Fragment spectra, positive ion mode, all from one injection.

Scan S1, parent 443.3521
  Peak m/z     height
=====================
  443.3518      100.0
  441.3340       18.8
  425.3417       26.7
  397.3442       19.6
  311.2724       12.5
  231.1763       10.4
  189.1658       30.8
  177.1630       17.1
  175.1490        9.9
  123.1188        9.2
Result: The ion is C29H47O3+. Retention 9.5 min.

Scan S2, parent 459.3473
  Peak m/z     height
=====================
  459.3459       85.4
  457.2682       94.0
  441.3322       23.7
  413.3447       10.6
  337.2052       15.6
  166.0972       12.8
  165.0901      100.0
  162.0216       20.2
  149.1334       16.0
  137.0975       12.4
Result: C29H47O4+; most likely C29H46O4 as [M+H]+. No structure assigned. Retention 9.5 min.

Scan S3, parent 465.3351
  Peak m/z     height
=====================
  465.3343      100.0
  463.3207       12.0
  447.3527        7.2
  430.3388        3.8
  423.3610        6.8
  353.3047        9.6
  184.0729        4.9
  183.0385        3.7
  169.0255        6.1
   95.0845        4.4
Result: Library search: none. Formula: undetermined. Retention 9.6 min.

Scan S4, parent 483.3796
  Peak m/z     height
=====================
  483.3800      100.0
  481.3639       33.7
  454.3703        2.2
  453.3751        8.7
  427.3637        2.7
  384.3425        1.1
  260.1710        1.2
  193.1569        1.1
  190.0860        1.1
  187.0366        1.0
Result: Best ion formula, uncertain: C30H52NaO3+. This scan alone may not settle the call. Retention 9.6 min.

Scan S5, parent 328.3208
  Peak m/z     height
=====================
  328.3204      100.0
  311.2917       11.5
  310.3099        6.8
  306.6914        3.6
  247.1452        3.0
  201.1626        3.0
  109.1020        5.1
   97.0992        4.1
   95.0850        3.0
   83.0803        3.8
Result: The ion is C20H42NO2+. Retention 9.7 min.

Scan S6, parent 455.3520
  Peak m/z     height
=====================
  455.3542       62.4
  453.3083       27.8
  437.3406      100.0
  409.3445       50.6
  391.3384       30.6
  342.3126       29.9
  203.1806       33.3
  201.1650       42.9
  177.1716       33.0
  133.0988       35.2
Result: The ion is C30H47O3+. Retention 9.7 min.

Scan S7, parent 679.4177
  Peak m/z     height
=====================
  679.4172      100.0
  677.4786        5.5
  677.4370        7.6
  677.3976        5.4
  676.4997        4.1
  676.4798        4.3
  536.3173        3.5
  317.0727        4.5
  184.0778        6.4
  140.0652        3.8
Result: The ion is C39H60NaO8+. This ion alone may not settle the call. Retention 9.8 min.

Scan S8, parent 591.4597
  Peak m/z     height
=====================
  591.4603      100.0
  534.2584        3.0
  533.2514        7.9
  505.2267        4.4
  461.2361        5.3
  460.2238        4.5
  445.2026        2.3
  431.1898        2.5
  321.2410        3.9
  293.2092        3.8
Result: Best ion formula, uncertain: C34H64NaO6+. Retention 9.9 min.

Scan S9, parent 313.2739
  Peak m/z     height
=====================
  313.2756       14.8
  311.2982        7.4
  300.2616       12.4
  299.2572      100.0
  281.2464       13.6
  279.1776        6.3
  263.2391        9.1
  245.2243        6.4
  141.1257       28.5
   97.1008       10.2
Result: C19H37O3+; most likely C19H36O3 as [M+H]+. No structure assigned. Retention 9.9 min.
Peak assignments: 97.1008: C7H13+ | 245.2243: C18H29+ (loss of CH8O3) | 263.2391: C18H31O+ (loss of CH6O2) | 281.2464: C18H33O2+ (loss of CH4O) | 299.2572: C18H35O3+ (loss of CH2) | 313.2756: precursor
Structure candidates for C19H36O3 [M+H]+, most likely first: 0.04 Methyl 12-oxooctadecanoate, CCCCCCC(=O)CCCCCCCCCCC(=O)OC | 0.04 Methyl 16-oxooctadecanoate, CCC(=O)CCCCCCCCCCCCCCC(=O)OC | 0.03 methyl 15-oxooctadecanoate, CCCC(=O)CCCCCCCCCCCCCC(=O)OC | 0.03 methyl 17-oxooctadecanoate, COC(=O)CCCCCCCCCCCCCCCC(C)=O | 0.86 none of these

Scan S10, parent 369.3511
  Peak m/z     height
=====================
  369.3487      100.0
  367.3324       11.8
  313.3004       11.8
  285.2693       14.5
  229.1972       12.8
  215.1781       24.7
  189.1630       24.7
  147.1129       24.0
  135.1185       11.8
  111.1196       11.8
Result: The ion is C27H45+. Retention 9.9 min.

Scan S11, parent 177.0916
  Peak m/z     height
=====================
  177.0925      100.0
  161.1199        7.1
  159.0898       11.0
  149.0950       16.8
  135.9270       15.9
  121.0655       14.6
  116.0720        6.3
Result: C11H13O2+; most likely C11H12O2 as [M+H]+. No structure assigned. Retention 10.0 min.

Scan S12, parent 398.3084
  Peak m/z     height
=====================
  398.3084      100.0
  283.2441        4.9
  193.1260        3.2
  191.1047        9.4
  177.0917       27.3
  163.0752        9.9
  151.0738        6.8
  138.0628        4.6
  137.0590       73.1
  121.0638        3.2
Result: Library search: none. Ranked ion formulas (unconfirmed): C26H40NO2+, score 0.21. Retention 10.0 min.

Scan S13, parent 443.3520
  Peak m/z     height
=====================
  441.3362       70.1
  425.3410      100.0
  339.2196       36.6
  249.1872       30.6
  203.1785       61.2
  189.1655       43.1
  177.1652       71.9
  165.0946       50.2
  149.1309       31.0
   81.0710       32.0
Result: Best ion formula, uncertain: C29H47O3+. This scan alone may not settle the call. Retention 10.2 min.

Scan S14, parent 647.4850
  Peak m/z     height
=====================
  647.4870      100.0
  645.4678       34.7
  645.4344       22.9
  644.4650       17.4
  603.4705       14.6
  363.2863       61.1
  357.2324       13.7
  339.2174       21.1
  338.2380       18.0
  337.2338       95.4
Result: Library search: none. Ranked ion formulas (unconfirmed): C34H67N2O9+, score 0.09. Retention 10.2 min.

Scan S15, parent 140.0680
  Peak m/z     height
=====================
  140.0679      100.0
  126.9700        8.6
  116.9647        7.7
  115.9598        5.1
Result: Best ion formula, uncertain: C5H11NNaO2+. This ion alone may not settle the call. Retention 10.4 min.

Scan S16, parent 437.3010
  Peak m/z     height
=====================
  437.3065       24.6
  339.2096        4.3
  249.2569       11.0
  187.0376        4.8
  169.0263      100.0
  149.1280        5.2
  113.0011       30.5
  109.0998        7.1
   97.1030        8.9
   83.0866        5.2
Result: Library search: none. Formula: undetermined. Fragments with one fitting formula: 149.1280 C6H17N2O2+, 83.0866 C6H11+. Retention 10.4 min.

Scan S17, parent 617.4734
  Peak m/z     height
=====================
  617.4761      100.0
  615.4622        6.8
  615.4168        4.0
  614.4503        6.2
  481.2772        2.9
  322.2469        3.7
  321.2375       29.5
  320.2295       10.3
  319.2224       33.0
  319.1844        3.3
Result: C36H66NaO6+; most likely C36H66O6 as [M+Na]+. No structure assigned. This scan alone may not settle the call. Retention 10.4 min.
Peak assignments: 319.2224: C18H32NaO3+ | 321.2375: C18H34NaO3+ | 617.4761: precursor

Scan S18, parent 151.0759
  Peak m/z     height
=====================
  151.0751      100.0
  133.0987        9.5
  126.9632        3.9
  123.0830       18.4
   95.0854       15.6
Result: C9H11O2+; most likely C9H10O2 as [M+H]+. No structure assigned. Retention 10.4 min.

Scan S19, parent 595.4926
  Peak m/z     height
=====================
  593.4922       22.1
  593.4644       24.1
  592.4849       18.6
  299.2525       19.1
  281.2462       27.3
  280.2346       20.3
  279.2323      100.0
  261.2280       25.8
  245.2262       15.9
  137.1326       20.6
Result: The ion is C36H67O6+. Retention 10.5 min.

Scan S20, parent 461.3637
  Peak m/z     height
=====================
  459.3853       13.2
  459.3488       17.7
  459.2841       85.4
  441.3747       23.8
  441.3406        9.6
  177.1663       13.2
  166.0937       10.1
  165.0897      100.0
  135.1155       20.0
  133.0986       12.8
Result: Best ion formula, uncertain: C29H49O4+. Retention 10.5 min.

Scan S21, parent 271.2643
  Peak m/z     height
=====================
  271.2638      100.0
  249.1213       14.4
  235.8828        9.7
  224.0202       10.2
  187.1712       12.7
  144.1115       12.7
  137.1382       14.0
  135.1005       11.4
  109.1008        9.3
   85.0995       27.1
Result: Best ion formula, uncertain: C17H35O2+. Retention 10.5 min.

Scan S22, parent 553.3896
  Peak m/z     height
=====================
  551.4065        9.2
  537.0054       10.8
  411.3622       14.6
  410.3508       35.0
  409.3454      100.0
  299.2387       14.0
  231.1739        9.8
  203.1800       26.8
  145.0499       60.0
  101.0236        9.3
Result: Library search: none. Formula: undetermined. Fragments with one fitting formula: 101.0236 C4H5O3+. Retention 10.6 min.

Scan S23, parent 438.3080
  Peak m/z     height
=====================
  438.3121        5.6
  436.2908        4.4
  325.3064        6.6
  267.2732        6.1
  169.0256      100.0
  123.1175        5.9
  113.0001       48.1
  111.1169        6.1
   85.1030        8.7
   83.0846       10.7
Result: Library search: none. Formula: undetermined. Fragments with one fitting formula: 123.1175 C9H15+, 111.1169 C8H15+, 83.0846 C6H11+. Retention 10.6 min.

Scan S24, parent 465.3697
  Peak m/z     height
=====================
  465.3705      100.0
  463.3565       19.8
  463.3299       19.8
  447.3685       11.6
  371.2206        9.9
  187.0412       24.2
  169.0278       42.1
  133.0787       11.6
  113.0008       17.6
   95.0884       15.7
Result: Best ion formula, uncertain: C30H50NaO2+. Retention 10.7 min.

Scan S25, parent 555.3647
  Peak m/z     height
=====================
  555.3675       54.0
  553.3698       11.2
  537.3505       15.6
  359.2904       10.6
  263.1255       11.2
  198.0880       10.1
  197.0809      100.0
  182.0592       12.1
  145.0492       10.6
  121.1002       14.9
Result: Best ion formula, uncertain: C34H51O6+. This scan alone may not settle the call. Retention 10.7 min.
Peak assignments: 121.1002: C9H13+ | 145.0492: C6H9O4+ | 197.0809: C10H13O4+ | 263.1255: C15H19O4+ | 555.3675: precursor

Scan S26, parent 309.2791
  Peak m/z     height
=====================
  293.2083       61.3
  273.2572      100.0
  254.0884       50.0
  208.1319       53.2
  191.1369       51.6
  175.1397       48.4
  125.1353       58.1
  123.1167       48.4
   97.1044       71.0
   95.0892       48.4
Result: Best ion formula, uncertain: C20H37O2+. Some main peaks are unassigned, so the spectrum may be mixed. Retention 10.8 min.

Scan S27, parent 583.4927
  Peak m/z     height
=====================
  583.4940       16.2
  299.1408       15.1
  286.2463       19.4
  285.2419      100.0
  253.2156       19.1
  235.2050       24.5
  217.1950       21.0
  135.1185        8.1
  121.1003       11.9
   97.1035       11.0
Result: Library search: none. Formula: undetermined. Retention 11.0 min.

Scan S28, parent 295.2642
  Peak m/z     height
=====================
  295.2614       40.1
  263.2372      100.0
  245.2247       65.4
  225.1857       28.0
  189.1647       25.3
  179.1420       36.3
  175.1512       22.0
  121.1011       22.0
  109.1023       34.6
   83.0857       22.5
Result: C19H35O2+; most likely C19H34O2 as [M+H]+. No structure assigned. Likely class: Fatty Acyls. Retention 11.1 min.
Peak assignments: 83.0857: C6H11+ | 109.1023: C8H13+ | 121.1011: C9H13+ | 179.1420: C12H19O+ | 225.1857: C14H25O2+ (loss of C5H10) | 245.2247: C18H29+ (loss of CH6O2) | 263.2372: C18H31O+ (loss of CH4O) | 295.2614: precursor

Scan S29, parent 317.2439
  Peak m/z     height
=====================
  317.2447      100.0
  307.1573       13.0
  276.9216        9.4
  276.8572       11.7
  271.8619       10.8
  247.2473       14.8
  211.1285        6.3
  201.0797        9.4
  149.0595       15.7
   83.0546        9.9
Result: The ion is C19H34NaO2+. This ion alone may not settle the call. Retention 11.1 min.

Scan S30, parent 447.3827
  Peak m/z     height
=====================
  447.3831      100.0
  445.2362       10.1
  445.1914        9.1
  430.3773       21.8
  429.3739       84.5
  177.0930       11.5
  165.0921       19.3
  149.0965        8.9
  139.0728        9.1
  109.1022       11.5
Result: C29H51O3+; most likely C29H50O3 as [M+H]+. No structure assigned. Retention 11.2 min.
Peak assignments: 109.1022: C8H13+ | 149.0965: C10H13O+ | 165.0921: C10H13O2+ | 429.3739: C29H49O2+ (loss of H2O) | 447.3831: precursor
Structure candidates for C29H50O3 [M+H]+, most likely first: 0.49 Tocopherylquinone, CC1=C(C)C(=O)C(CCC(C)(O)CCCC(C)CCCC(C)CCCC(C)C)=C(C)C1=O | 0.10 CCCCCCCCCCCCCCCCC(C)(O)CCC1=C(C)C(=O)C(C)=C(C)C1=O | 0.41 none of these

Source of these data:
Organism or sample type: Mus musculus
Instrument: maXis
Treatment: control with PIC
Material: cecum
Data set: CalTech murine model autism study
MassIVE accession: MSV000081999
